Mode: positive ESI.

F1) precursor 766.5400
large [>25%] | 184.0732 [C5H15NO4P+]	625.5172
small [<25%] | 127.0794	164.0101 [C4H7NO4P+]	185.0697	207.0791 [C8H16O4P+]	235.1505	265.2577	330.2753	337.2356	337.2682	339.2888 [C21H39O3+]	363.2907 [C23H39O3+]	528.4735	622.0425	626.5215	627.5135 [C37H72O5P+]	652.4678 [C37H67NO6P+]
-> Tentative composition C43H77NO8P+. Likely class: Glycerophospholipids. A better scan would help confirm this. Elutes at 433 s.

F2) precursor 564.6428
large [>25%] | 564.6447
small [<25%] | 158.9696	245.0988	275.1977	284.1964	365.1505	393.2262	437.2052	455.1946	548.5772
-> Tentative composition C39H82N+. A better scan would help confirm this. Elutes at 433 s.

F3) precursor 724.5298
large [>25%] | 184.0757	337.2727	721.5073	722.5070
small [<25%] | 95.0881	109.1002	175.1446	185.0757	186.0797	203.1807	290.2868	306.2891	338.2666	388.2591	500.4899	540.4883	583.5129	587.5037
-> Tentative composition C41H75NO7P+. A better scan would help confirm this. Elutes at 434 s.

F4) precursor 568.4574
large [>25%] | 368.3519 [C23H46NO2+]	565.6488
small [<25%] | 102.0902	109.1026	123.1173 [C9H15+]	128.1062	142.9562	184.0690	300.2914 [C18H38NO2+]	311.2935 [C20H39O2+]	312.2965	312.3369	369.3566	395.3550	548.5842	564.6300	566.6519	568.4561 [C33H62NO6+ precursor]
-> C33H62NO6+; most likely C33H61NO6 as [M+H]+. No structure assigned. Likely class: Fatty Acyls. A better scan would help confirm this. Elutes at 443 s.
Structure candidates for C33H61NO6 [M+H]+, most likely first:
  CCCCCCCCCCCCCCCCCC(=O)OCCN1C(C)(C)CC(OC(=O)CCC(=O)O)CC1(C)C (in silico): 18%
  other: 82%

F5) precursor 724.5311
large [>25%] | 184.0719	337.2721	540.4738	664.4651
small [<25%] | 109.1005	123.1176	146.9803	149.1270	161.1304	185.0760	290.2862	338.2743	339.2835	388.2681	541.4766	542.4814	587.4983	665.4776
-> Tentative composition C41H75NO7P+. A better scan would help confirm this. Elutes at 448 s.

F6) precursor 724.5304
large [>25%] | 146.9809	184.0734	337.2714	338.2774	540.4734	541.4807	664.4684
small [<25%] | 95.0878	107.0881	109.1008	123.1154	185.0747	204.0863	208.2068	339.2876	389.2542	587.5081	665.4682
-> Low-mass fragments fit 109.1008 C8H13+. Formula: undetermined. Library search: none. Elutes at 455 s.

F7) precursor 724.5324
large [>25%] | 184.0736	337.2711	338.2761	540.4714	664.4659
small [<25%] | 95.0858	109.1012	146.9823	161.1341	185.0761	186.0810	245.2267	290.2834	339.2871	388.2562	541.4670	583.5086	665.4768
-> Low-mass fragments fit 109.1012 C8H13+, 95.0858 C7H11+. Formula: undetermined. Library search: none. Elutes at 458 s.

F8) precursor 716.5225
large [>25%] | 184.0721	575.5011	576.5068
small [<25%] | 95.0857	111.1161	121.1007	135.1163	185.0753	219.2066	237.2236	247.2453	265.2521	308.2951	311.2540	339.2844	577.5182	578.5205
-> The ion is C39H75NO8P+. A better scan would help confirm this. Elutes at 466 s.

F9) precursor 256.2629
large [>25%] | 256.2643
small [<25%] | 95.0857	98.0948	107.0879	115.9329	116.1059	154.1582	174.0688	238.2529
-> Tentative composition C16H34NO+. Elutes at 476 s.

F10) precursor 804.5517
large [>25%] | 146.9813 [C2H5NaO4P+]	184.0722	621.4847	745.4791 [C41H71NaO8P+]	804.5509 [C44H80NNaO8P+ precursor]
small [<25%] | 109.1024	123.1196	164.9951	185.0767	263.2280	465.2395	599.5056 [C39H67O4+]	600.5048	601.5070	622.4879	623.4937	746.4777 [C40H70NNaO8P+]	747.4895
-> The ion is C44H80NNaO8P+. Likely class: Glycerophospholipids. Elutes at 480 s.

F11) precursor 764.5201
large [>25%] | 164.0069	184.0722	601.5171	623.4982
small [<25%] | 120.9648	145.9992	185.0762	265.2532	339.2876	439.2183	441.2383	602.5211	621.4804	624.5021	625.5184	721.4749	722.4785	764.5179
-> The ion is C41H76NNaO8P+. Another ion of the same compound would help confirm this. Elutes at 483 s.

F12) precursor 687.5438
large [>25%] | 206.1903 [C14H24N+]	234.2208 [C16H28N+]
small [<25%] | 184.0723	189.1648	207.1947	364.3575 [C24H46NO+]	528.5103	529.5204	530.5206
-> Probably PE-Cer 36:2;O2, C38H75N2O6P, as [M+H]+. Elutes at 487 s.

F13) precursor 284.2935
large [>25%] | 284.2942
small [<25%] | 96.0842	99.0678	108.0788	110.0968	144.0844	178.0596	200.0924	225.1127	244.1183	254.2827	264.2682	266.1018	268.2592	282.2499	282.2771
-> The ion is C18H38NO+. A better scan would help confirm this. Elutes at 487 s.

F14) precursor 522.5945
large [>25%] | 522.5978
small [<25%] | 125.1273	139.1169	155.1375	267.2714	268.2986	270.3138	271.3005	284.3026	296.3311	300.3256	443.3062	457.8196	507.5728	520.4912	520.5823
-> Tentative composition C36H76N+. A better scan would help confirm this. Elutes at 491 s.

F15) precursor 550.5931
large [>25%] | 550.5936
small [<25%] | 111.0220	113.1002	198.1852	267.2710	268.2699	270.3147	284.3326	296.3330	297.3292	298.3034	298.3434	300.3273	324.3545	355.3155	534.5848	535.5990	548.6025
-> Tentative composition C37H76NO+. A better scan would help confirm this. Elutes at 496 s.

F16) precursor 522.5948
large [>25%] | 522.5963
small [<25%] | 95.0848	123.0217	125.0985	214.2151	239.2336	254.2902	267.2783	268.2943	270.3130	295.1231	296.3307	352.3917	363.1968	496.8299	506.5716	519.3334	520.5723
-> Tentative composition C36H76N+. Elutes at 497 s.

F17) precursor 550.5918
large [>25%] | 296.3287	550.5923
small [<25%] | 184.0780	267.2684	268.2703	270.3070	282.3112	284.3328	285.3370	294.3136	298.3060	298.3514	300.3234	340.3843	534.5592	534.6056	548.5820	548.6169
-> Tentative composition C37H76NO+. Elutes at 500 s.

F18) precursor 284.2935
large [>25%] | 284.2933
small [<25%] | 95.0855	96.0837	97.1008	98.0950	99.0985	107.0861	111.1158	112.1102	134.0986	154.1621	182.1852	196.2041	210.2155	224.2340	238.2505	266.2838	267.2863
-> Losses from the precursor: H2O to 266.2838. Ranked ion formulas (unconfirmed): C18H38NO+ (30% of fragment height). If right, neutral C18H37NO, [M+H]+. Under C18H38NO+: fragments: 266.2838 C18H36N+, 107.0861 C8H11+, 97.1008 C7H13+, 95.0855 C7H11+. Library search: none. Elutes at 508 s.

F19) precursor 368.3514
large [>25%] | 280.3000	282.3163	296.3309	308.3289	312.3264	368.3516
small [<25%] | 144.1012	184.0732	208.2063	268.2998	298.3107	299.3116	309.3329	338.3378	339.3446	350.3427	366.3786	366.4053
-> Ranked ion formulas (unconfirmed): C23H46NO2+ (49% of fragment height). If right, neutral C23H45NO2, [M+H]+. Under C23H46NO2+: main product ions: 350.3427 C23H44NO+, 312.3264 C20H42NO+, 298.3107 C19H40NO+, 296.3309 C20H42N+, 282.3163 C19H40N+, 280.3000 C19H38N+, 268.2998 C18H38N+, 208.2063 C14H26N+, 144.1012 C7H14NO2+. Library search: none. Elutes at 519 s.

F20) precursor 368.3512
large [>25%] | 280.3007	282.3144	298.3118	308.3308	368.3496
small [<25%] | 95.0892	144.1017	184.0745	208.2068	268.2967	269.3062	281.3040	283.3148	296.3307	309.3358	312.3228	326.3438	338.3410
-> Losses from the precursor: CH2O to 338.3410, C2H4O2 to 308.3308. Formula: undetermined. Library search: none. Elutes at 520 s.

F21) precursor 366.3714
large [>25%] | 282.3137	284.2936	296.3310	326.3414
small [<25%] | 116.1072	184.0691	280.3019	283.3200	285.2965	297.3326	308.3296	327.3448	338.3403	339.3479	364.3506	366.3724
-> The ion is C24H48NO+. A better scan would help confirm this. Elutes at 527 s.

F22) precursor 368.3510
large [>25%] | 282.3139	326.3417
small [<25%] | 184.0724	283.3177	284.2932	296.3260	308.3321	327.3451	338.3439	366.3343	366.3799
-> Tentative composition C23H46NO2+. A better scan would help confirm this. Elutes at 528 s.

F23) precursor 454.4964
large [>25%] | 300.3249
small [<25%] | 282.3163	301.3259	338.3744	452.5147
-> Tentative composition C30H64NO+. A better scan would help confirm this. Elutes at 530 s.

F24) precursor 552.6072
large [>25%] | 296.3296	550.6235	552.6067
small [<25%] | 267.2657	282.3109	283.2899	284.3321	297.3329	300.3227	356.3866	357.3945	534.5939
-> Tentative composition C37H78NO+. Elutes at 530 s.

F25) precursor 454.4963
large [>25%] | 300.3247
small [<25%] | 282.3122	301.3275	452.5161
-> Tentative composition C30H64NO+. A better scan would help confirm this. Elutes at 531 s.

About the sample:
MS platform: maXis
Run type: blank
Method: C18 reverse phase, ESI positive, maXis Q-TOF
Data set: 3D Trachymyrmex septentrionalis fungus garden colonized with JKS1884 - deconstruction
